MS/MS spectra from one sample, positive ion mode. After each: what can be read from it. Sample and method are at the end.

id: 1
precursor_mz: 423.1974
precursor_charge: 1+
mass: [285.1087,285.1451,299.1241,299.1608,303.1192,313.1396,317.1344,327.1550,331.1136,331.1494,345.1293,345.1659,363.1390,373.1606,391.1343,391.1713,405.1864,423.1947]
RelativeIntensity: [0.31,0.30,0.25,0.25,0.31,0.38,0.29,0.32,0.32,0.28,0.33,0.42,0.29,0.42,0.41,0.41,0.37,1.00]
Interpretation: Likely formula C22H30O8 ([M+H]+, ion C22H31O8+). Estimated probability 0.83. RT 391 s.
Fragment ions: 423.1947 precursor; 405.1864 C22H29O7+ (H2O lost); 391.1713 C21H27O7+ (CH4O lost); 373.1606 C21H25O6+ (CH6O2 lost); 363.1390 C19H23O7+ (C3H8O lost); 345.1659 C20H25O5+ (C2H6O3 lost); 345.1293 C19H21O6+ (C3H10O2 lost); 331.1494 C19H23O5+ (C3H8O3 lost); 327.1550 C20H23O4+ (C2H8O4 lost); 317.1344 C18H21O5+; 313.1396 C19H21O4+; 303.1192 C17H19O5+; 299.1608 C19H23O3+; 285.1451 C18H21O3+

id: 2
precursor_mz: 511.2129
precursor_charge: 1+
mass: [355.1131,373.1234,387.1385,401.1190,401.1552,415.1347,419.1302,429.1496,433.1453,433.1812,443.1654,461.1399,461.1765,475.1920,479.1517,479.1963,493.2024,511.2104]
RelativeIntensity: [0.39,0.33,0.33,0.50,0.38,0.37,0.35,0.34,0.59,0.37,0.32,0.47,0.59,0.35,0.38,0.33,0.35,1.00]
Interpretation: Best ion formula, uncertain: C25H35O11+. RT 334 s.

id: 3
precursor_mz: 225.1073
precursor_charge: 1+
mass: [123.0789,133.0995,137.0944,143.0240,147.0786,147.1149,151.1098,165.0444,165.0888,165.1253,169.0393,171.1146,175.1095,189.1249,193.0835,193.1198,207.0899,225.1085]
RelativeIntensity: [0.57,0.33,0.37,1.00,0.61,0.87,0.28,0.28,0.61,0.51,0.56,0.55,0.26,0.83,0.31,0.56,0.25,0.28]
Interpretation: The ion is C10H18NaO4+. This ion alone may not settle the call. RT 434 s.

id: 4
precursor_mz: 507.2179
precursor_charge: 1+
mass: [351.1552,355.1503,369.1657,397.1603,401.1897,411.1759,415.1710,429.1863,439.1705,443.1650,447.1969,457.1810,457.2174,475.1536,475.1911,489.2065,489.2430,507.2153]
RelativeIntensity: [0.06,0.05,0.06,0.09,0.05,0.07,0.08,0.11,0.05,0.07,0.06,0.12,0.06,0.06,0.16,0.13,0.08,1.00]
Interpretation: Best ion formula, uncertain: C26H35O10+. Estimated probability 0.72. RT 427 s.
Fragment ions: 507.2153 precursor; 489.2065 C26H33O9+ (H2O lost); 475.1911 C25H31O9+ (CH4O lost); 457.1810 C25H29O8+ (CH6O2 lost); 447.1969 C24H31O8+ (C2H4O2 lost); 443.1650 C24H27O8+ (C2H8O2 lost); 439.1705 C25H27O7+ (CH8O3 lost); 429.1863 C24H29O7+ (C2H6O3 lost); 415.1710 C23H27O7+ (C3H8O3 lost); 411.1759 C24H27O6+ (C2H8O4 lost); 397.1603 C23H25O6+; 369.1657 C22H25O5+; 355.1503 C21H23O5+

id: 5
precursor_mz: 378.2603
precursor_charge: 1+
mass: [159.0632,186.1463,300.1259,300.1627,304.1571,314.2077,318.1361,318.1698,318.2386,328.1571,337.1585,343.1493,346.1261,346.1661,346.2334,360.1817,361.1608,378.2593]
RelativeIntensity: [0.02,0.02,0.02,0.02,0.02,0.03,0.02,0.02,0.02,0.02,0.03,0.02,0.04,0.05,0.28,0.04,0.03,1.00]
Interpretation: Likely formula C22H35NO4 ([M+H]+, ion C22H36NO4+). Estimated probability 0.79. RT 408 s.
Ranked candidates for C22H35NO4 [M+H]+: CCN1CC2CCC(OC)C34C2CC(C13)C1(O)CC(OC)C2CC4C1C2O (13%); CCN1CC2(C)CCC(OC)C34C5CC6C(O)CC(O)(C(CC23)C14)C5C6O (6%); none of these (81%)
Fragment ions: 378.2593 precursor; 346.2334 C21H32NO3+ (CH4O lost); 318.2386 C20H32NO2+ (C2H4O2 lost); 314.2077 C20H28NO2+ (C2H8O2 lost); 186.1463 C10H20NO2+; 159.0632 C7H11O4+

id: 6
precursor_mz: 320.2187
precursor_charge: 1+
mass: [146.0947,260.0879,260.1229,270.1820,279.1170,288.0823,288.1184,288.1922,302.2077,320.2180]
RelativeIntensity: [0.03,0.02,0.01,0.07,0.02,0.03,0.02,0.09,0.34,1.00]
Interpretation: Likely formula C19H29NO3 ([M+H]+, ion C19H30NO3+). Estimated probability 0.73. RT 324 s.
Fragment ions: 320.2180 precursor; 302.2077 C19H28NO2+ (H2O lost); 288.1922 C18H26NO2+ (CH4O lost); 270.1820 C18H24NO+ (CH6O2 lost); 146.0947 C10H12N+

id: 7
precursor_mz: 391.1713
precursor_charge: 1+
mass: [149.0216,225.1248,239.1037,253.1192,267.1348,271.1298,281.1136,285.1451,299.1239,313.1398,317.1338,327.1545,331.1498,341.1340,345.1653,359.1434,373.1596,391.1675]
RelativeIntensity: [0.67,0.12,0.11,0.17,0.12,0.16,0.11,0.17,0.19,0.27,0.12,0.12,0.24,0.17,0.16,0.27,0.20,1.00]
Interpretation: Mass differences fit H2O to 373.1596, CH2O2 to 345.1653, C2H4O2 to 331.1498, CH2O2 + H2O to 327.1545. RT 379 s.

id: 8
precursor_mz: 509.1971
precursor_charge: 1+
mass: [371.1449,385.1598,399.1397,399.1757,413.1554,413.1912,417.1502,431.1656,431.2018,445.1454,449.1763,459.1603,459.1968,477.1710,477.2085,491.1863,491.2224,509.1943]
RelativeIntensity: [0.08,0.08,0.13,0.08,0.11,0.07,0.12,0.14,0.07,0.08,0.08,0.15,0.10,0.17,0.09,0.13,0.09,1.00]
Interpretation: Best ion formula, uncertain: C25H33O11+. Estimated probability 0.75. RT 381 s.
Fragment ions: 509.1943 precursor; 491.1863 C25H31O10+ (H2O lost); 477.1710 C24H29O10+ (CH4O lost); 459.1603 C24H27O9+ (CH6O2 lost); 449.1763 C23H29O9+ (C2H4O2 lost); 445.1454 C23H25O9+ (C2H8O2 lost); 431.2018 C24H31O7+ (CH2O4 lost); 431.1656 C23H27O8+ (C2H6O3 lost); 417.1502 C22H25O8+ (C3H8O3 lost); 413.1912 C24H29O6+ (CH4O5 lost); 413.1554 C23H25O7+ (C2H8O4 lost); 399.1757 C23H27O6+; 399.1397 C22H23O7+; 385.1598 C22H25O6+; 371.1449 C21H23O6+

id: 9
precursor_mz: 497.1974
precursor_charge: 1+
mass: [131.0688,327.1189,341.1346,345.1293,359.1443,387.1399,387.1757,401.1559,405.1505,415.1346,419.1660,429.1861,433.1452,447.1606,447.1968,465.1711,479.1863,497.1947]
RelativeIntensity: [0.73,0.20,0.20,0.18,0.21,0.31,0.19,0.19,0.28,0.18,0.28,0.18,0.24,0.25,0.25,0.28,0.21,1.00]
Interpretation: Likely formula C24H32O11 ([M+H]+, ion C24H33O11+). Estimated probability 0.85. RT 411 s.
Fragment ions: 497.1947 precursor; 479.1863 C24H31O10+ (H2O lost); 465.1711 C23H29O10+ (CH4O lost); 447.1606 C23H27O9+ (CH6O2 lost); 433.1452 C22H25O9+ (C2H8O2 lost); 419.1660 C22H27O8+ (C2H6O3 lost); 415.1346 C22H23O8+ (C2H10O3 lost); 405.1505 C21H25O8+ (C3H8O3 lost); 401.1559 C22H25O7+ (C2H8O4 lost); 387.1757 C22H27O6+; 387.1399 C21H23O7+; 359.1443 C20H23O6+; 345.1293 C19H21O6+; 131.0688 C6H11O3+

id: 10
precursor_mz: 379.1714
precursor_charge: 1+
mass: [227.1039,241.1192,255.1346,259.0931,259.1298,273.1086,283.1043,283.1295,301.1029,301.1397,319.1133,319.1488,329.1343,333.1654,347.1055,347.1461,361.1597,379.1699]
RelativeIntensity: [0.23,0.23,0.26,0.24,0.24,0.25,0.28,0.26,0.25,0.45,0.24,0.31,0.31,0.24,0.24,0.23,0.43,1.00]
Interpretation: Likely formula C20H26O7 ([M+H]+, ion C20H27O7+). Estimated probability 0.89. RT 331 s.
Fragment ions: 379.1699 precursor; 361.1597 C20H25O6+ (H2O lost); 333.1654 C19H25O5+ (CH2O2 lost); 329.1343 C19H21O5+ (CH6O2 lost); 319.1133 C17H19O6+ (C3H8O lost); 301.1397 C18H21O4+ (C2H6O3 lost); 301.1029 C17H17O5+ (C3H10O2 lost); 283.1295 C18H19O3+ (C2H8O4 lost); 273.1086 C16H17O4+; 259.1298 C16H19O3+; 259.0931 C15H15O4+; 255.1346 C17H19O2+; 241.1192 C16H17O2+; 227.1039 C15H15O2+

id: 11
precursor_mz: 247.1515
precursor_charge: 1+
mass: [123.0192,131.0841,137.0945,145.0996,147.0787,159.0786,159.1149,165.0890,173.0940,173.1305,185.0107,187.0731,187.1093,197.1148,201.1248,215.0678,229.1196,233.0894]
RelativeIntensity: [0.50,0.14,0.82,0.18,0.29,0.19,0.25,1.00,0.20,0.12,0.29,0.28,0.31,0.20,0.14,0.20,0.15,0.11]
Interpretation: Likely formula C12H22O5 ([M+H]+, ion C12H23O5+). RT 369 s.

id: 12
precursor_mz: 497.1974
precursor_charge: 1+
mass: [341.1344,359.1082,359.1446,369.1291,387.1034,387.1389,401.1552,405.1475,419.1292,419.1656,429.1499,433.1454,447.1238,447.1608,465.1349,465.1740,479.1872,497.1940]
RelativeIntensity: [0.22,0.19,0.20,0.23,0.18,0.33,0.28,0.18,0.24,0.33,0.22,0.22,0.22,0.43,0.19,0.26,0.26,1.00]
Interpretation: Best ion formula, uncertain: C24H33O11+. Estimated probability 0.79. RT 333 s.
Fragment ions: 497.1940 precursor; 447.1608 C23H27O9+ (CH6O2 lost); 433.1454 C22H25O9+ (C2H8O2 lost); 429.1499 C23H25O8+ (CH8O3 lost); 419.1656 C22H27O8+ (C2H6O3 lost); 419.1292 C21H23O9+ (C3H10O2 lost); 401.1552 C22H25O7+ (C2H8O4 lost); 387.1389 C21H23O7+; 369.1291 C21H21O6+; 359.1446 C20H23O6+

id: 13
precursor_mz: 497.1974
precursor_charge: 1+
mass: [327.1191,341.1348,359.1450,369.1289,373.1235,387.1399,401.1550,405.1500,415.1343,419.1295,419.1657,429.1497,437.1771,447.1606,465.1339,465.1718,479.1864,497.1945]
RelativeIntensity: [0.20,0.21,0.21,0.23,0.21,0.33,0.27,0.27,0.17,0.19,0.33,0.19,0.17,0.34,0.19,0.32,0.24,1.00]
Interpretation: Best ion formula, uncertain: C24H33O11+. Estimated probability 0.78. RT 363 s.
Fragment ions: 497.1945 precursor; 479.1864 C24H31O10+ (H2O lost); 447.1606 C23H27O9+ (CH6O2 lost); 429.1497 C23H25O8+ (CH8O3 lost); 419.1657 C22H27O8+ (C2H6O3 lost); 419.1295 C21H23O9+ (C3H10O2 lost); 415.1343 C22H23O8+ (C2H10O3 lost); 405.1500 C21H25O8+ (C3H8O3 lost); 401.1550 C22H25O7+ (C2H8O4 lost); 387.1399 C21H23O7+; 369.1289 C21H21O6+; 359.1450 C20H23O6+

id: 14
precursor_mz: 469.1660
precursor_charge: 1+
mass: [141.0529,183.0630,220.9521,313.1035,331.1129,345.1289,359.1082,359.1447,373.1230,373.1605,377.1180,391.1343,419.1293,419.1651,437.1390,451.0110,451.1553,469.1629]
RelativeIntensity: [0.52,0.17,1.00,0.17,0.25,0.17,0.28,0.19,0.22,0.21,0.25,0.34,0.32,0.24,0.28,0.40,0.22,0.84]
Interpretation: Best ion formula, uncertain: C22H29O11+. Estimated probability 0.52. RT 325 s.
Fragment ions: 469.1629 precursor; 451.1553 C22H27O10+ (H2O lost); 437.1390 C21H25O10+ (CH4O lost); 419.1293 C21H23O9+ (CH6O2 lost); 391.1343 C20H23O8+ (C2H6O3 lost); 377.1180 C19H21O8+ (C3H8O3 lost); 373.1605 C21H25O6+ (CH4O5 lost); 373.1230 C20H21O7+ (C2H8O4 lost); 359.1447 C20H23O6+; 359.1082 C19H19O7+; 345.1289 C19H21O6+; 331.1129 C18H19O6+; 183.0630 C9H11O4+; 141.0529 C7H9O3+

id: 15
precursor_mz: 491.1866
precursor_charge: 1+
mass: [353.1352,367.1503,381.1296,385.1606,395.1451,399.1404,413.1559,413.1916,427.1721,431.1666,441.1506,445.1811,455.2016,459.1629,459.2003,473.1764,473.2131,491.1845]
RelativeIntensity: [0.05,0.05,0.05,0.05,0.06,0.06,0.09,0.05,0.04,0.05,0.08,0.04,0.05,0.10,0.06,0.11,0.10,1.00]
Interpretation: Best ion formula, uncertain: C25H31O10+. Estimated probability 0.81. RT 350 s.
Fragment ions: 491.1845 precursor; 473.1764 C25H29O9+ (H2O lost); 445.1811 C24H29O8+ (CH2O2 lost); 441.1506 C24H25O8+ (CH6O2 lost); 413.1916 C24H29O6+ (CH2O4 lost); 413.1559 C23H25O7+ (C2H6O3 lost); 399.1404 C22H23O7+ (C3H8O3 lost); 395.1451 C23H23O6+ (C2H8O4 lost); 385.1606 C22H25O6+; 381.1296 C22H21O6+; 367.1503 C22H23O5+; 353.1352 C21H21O5+

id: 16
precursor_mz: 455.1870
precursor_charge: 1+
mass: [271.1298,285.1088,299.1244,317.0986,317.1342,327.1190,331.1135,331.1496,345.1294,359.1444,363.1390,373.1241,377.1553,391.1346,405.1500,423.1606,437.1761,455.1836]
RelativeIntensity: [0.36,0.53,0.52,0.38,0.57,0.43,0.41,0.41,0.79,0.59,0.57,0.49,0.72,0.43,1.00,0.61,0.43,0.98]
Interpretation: Likely formula C22H30O10 ([M+H]+, ion C22H31O10+). Estimated probability 0.86. RT 366 s.
Fragment ions: 455.1836 precursor; 437.1761 C22H29O9+ (H2O lost); 423.1606 C21H27O9+ (CH4O lost); 405.1500 C21H25O8+ (CH6O2 lost); 391.1346 C20H23O8+ (C2H8O2 lost); 377.1553 C20H25O7+ (C2H6O3 lost); 373.1241 C20H21O7+ (C2H10O3 lost); 363.1390 C19H23O7+ (C3H8O3 lost); 359.1444 C20H23O6+ (C2H8O4 lost); 345.1294 C19H21O6+; 331.1496 C19H23O5+; 327.1190 C19H19O5+; 317.1342 C18H21O5+; 271.1298 C17H19O3+

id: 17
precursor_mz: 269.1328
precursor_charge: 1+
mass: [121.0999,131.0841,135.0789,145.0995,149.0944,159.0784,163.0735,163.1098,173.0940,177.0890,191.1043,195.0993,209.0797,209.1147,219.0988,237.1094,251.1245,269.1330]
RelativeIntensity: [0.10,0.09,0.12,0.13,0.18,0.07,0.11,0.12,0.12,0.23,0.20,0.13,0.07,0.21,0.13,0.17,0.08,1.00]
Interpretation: Best ion formula, uncertain: C12H22NaO5+. The call may need more than this one scan. Estimated probability 0.71. RT 402 s.
Fragment ions: 269.1330 precursor; 209.1147 C12H17O3+ (H5NaO2 lost); 195.0993 C11H15O3+ (CH7NaO2 lost); 191.1043 C12H15O2+ (H7NaO3 lost); 177.0890 C11H13O2+ (CH9NaO3 lost); 173.0940 C12H13O+ (H9NaO4 lost); 163.1098 C11H15O+; 163.0735 C10H11O2+; 159.0784 C11H11O+; 149.0944 C10H13O+; 145.0995 C11H13+; 135.0789 C9H11O+; 131.0841 C10H11+; 121.0999 C9H13+

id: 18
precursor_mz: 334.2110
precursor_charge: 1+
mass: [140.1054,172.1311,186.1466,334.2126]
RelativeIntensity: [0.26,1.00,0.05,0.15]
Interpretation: Tentative formulas, best first: C16H33NO4P+ 0.24. Low-mass fragments fit 172.1311 C9H18NO2+, 140.1054 C8H14NO+. RT 426 s.

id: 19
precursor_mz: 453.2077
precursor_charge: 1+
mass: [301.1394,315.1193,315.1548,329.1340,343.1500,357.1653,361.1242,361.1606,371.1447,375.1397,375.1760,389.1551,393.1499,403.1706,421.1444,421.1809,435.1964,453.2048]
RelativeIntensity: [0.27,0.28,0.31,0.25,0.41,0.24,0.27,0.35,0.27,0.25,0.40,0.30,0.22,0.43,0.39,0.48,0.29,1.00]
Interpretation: Best ion formula, uncertain: C23H33O9+. Estimated probability 0.72. RT 432 s.
Fragment ions: 453.2048 precursor; 435.1964 C23H31O8+ (H2O lost); 421.1809 C22H29O8+ (CH4O lost); 403.1706 C22H27O7+ (CH6O2 lost); 393.1499 C20H25O8+ (C3H8O lost); 389.1551 C21H25O7+ (C2H8O2 lost); 375.1760 C21H27O6+ (C2H6O3 lost); 375.1397 C20H23O7+ (C3H10O2 lost); 371.1447 C21H23O6+ (C2H10O3 lost); 361.1606 C20H25O6+ (C3H8O3 lost); 357.1653 C21H25O5+ (C2H8O4 lost); 343.1500 C20H23O5+; 315.1548 C19H23O4+; 301.1394 C18H21O4+

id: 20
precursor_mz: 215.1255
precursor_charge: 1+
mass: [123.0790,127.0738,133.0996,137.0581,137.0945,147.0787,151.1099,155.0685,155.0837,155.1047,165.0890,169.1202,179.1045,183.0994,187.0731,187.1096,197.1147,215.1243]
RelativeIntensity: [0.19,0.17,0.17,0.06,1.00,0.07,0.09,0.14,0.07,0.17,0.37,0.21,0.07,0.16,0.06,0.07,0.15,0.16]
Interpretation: Likely formula C11H18O4 ([M+H]+, ion C11H19O4+). A better scan would help confirm this. Estimated probability 0.87. RT 345 s.
Fragment ions: 215.1243 precursor; 197.1147 C11H17O3+ (H2O lost); 183.0994 C10H15O3+ (CH4O lost); 179.1045 C11H15O2+ (2 H2O lost); 169.1202 C10H17O2+ (CH2O2 lost); 165.0890 C10H13O2+ (CH6O2 lost); 155.1047 C9H15O2+ (C2H4O2 lost); 155.0685 C8H11O3+ (C3H8O lost); 151.1099 C10H15O+ (CH2O2 + H2O lost); 147.0787 C10H11O+ (CH8O3 lost); 137.0945 C9H13O+ (C2H6O3 lost); 137.0581 C8H9O2+ (C3H10O2 lost); 133.0996 C10H13+ (CH6O4 lost); 127.0738 C7H11O2+ (C4H8O2 lost); 123.0790 C8H11O+ (C3H8O3 lost)

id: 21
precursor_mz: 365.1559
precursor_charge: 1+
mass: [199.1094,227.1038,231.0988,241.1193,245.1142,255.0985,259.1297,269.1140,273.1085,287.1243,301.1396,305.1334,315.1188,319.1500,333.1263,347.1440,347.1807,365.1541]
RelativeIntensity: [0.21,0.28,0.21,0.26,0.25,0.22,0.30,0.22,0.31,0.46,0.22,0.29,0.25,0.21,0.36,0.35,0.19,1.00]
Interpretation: Likely formula C19H24O7 ([M+H]+, ion C19H25O7+). Estimated probability 0.87. RT 330 s.
Fragment ions: 365.1541 precursor; 347.1440 C19H23O6+ (H2O lost); 319.1500 C18H23O5+ (CH2O2 lost); 315.1188 C18H19O5+ (CH6O2 lost); 301.1396 C18H21O4+ (CH2O2 + H2O lost); 287.1243 C17H19O4+ (C2H6O3 lost); 273.1085 C16H17O4+ (C3H8O3 lost); 269.1140 C17H17O3+ (C2H8O4 lost); 259.1297 C16H19O3+; 255.0985 C16H15O3+; 245.1142 C15H17O3+; 241.1193 C16H17O2+; 231.0988 C14H15O3+; 227.1038 C15H15O2+; 199.1094 C14H15O+

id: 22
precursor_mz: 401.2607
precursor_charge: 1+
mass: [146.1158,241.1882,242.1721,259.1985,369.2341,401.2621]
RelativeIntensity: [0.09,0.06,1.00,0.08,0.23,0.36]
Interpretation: Best ion formula, uncertain: C20H37N2O6+. Estimated probability 0.80. RT 317 s.
Ranked candidates for C20H36N2O6 [M+H]+: CCC(CC)C(NC(C)=O)C1C(NC(=O)OC(C)(C)C)CC(C(=O)OC)C1O (13%); COC(=O)CCCCC(=O)NCCCCCCNC(=O)CCCCC(=O)OC (6%); O=C(O)CCCCCC(=O)NCCCCCCNC(=O)CCCCCC(=O)O (5%); none of these (76%)
Fragment ions: 401.2621 precursor; 369.2341 C19H33N2O5+ (CH4O lost); 259.1985 C13H27N2O3+; 242.1721 C13H24NO3+; 241.1882 C13H25N2O2+; 146.1158 C7H16NO2+

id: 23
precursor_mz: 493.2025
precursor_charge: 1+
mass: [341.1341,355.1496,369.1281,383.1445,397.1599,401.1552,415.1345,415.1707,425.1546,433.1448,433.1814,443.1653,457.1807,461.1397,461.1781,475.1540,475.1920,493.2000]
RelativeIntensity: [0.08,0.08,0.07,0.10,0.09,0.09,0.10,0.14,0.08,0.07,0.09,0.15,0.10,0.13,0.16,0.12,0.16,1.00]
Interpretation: Best ion formula, uncertain: C25H33O10+. Estimated probability 0.78. RT 348 s.
Fragment ions: 493.2000 precursor; 475.1920 C25H31O9+ (H2O lost); 457.1807 C25H29O8+ (2 H2O lost); 443.1653 C24H27O8+ (CH6O2 lost); 433.1814 C23H29O8+ (C2H4O2 lost); 433.1448 C22H25O9+ (C3H8O lost); 425.1546 C24H25O7+ (CH8O3 lost); 415.1707 C23H27O7+ (C2H6O3 lost); 415.1345 C22H23O8+ (C3H10O2 lost); 401.1552 C22H25O7+ (C3H8O3 lost); 397.1599 C23H25O6+ (C2H8O4 lost); 383.1445 C22H23O6+; 355.1496 C21H23O5+; 341.1341 C20H21O5+

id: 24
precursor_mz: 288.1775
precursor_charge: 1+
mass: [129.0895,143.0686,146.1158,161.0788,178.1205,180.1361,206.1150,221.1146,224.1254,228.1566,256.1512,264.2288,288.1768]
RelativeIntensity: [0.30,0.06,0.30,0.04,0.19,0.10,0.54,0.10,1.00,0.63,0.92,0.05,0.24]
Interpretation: The ion is C14H26NO5+. A better scan would help confirm this. Estimated probability 0.94. RT 309 s.
Fragment ions: 288.1768 precursor; 256.1512 C13H22NO4+ (CH4O lost); 228.1566 C12H22NO3+ (C2H4O2 lost); 224.1254 C12H18NO3+ (C2H8O2 lost); 221.1146 C13H17O3+ (CH9NO2 lost); 206.1150 C12H16NO2+ (C2H10O3 lost); 180.1361 C11H18NO+; 178.1205 C11H16NO+; 161.0788 C7H13O4+; 146.1158 C7H16NO2+; 143.0686 C7H11O3+; 129.0895 C7H13O2+

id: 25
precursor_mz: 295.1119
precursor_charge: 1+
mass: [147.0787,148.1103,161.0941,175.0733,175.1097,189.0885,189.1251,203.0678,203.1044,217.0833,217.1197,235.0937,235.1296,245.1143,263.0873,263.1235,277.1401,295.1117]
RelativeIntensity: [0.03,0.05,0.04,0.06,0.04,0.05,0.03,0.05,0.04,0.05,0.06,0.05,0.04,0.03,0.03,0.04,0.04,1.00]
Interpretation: The ion is C13H20NaO6+. This ion alone may not settle the call. Estimated probability 0.95. RT 342 s.
Fragment ions: 295.1117 precursor; 235.0937 C13H15O4+ (H5NaO2 lost); 217.0833 C13H13O3+ (H7NaO3 lost); 203.1044 C13H15O2+ (H5NaO4 lost); 203.0678 C12H11O3+ (CH9NaO3 lost); 189.0885 C12H13O2+; 175.1097 C12H15O+; 175.0733 C11H11O2+; 161.0941 C11H13O+; 147.0787 C10H11O+

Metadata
Listed for the study as a whole: Synechococcus, environmental samples
Mass spectrometer: Orbitrap Fusion
Preparation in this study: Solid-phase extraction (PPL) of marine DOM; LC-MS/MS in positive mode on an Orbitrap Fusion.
This injection: material: algal extract diluted in marine DOM; method: positive mode MS2, Orbitrap Fusion
Data set: DOM Interlab-LCMS 2021 - lab20
MassIVE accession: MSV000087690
